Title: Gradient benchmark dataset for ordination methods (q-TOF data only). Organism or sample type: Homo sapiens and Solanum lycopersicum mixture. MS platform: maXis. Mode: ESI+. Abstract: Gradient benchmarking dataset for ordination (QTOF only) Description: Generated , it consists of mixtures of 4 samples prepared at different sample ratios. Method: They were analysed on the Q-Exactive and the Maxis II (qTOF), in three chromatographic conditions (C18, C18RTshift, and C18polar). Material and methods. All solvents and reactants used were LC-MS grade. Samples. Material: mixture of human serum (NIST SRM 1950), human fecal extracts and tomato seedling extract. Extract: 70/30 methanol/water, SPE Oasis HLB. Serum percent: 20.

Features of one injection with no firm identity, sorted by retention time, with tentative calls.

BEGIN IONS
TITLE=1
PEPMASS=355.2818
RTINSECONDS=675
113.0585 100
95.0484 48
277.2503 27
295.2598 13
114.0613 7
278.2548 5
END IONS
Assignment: Tentative composition C21H39O4+. Another ion of the same compound would help confirm this. Estimated probability 0.83.

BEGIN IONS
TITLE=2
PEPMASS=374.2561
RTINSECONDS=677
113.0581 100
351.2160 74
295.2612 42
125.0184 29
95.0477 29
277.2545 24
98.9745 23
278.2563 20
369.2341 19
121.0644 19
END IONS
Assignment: Small ions: 121.0644 C8H9O+.

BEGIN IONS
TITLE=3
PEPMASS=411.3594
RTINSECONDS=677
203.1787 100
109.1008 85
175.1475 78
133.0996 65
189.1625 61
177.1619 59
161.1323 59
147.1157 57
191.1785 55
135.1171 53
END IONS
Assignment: Peaks explained: 203.1787 C15H23+, 189.1625 C14H21+, 175.1475 C13H19+, 161.1323 C12H17+, 147.1157 C11H15+, 109.1008 C8H13+. Ion C29H47O+, likely [M+H]+ of C29H46O; structure open. Likely class: Prenol lipids. Estimated probability 0.83.
Structure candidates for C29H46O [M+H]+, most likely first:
  26% CC1(C)CCC2CCC3(C)C(=CCC4C5(C)CCC(=O)C(C)(C)C5CCC43C)C2C1
  3% CC1CCC2(C)CCC3(C)C(=CCC4C5(C)CCC(=O)C(C)C5CCC43C)C2C1C
  71% none of these

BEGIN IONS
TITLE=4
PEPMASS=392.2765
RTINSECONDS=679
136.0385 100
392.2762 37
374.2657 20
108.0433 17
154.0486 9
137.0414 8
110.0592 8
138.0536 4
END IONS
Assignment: Tentative composition C23H38NO4+. This scan alone may not settle the call. Estimated probability 0.78.

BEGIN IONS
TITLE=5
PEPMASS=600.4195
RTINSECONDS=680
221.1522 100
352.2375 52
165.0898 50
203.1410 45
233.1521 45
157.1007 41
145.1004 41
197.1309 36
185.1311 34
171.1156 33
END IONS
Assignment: Small ions: 157.1007 C12H13+, 145.1004 C11H13+.

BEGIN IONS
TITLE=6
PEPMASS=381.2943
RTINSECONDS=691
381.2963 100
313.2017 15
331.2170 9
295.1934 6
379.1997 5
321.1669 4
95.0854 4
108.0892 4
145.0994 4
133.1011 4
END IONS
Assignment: Composition C21H42NaO4+; not identified further. Another ion of the same compound would help confirm this.

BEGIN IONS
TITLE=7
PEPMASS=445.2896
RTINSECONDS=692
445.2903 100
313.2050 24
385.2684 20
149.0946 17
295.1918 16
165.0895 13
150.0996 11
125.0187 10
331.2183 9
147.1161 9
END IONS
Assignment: Tentative composition C25H42NaO5+.

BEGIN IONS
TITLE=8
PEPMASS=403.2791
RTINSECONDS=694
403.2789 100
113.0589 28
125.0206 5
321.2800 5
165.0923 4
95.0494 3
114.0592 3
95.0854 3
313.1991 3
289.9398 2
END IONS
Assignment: Small ions: 95.0854 C7H11+, 95.0494 C6H7O+.
